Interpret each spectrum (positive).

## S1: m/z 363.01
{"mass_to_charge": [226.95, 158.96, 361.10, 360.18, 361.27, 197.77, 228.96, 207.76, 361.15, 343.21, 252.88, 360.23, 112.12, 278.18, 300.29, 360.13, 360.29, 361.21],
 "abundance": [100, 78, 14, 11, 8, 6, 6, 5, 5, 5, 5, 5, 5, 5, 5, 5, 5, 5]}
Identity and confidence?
Likely inorganic or metal-containing ion. RT 11.5 min.

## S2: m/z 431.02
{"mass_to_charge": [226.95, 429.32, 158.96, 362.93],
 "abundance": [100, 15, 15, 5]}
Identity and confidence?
Likely inorganic or metal-containing ion. RT 12.2 min.

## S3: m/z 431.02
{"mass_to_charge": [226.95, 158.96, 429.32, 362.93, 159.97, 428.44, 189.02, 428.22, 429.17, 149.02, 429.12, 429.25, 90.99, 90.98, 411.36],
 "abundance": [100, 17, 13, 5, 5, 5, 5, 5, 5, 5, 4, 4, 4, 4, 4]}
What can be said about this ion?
Likely inorganic or metal-containing ion. This scan alone may not settle the call. RT 12.2 min.

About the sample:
Sample origin: Cyanobacteria
Mass spectrometer: maXis
Preparation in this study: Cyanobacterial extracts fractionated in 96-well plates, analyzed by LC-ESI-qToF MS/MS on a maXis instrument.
Method: LC-ESI-qToF MS/MS, maXis
Dataset: Cyanobacteria
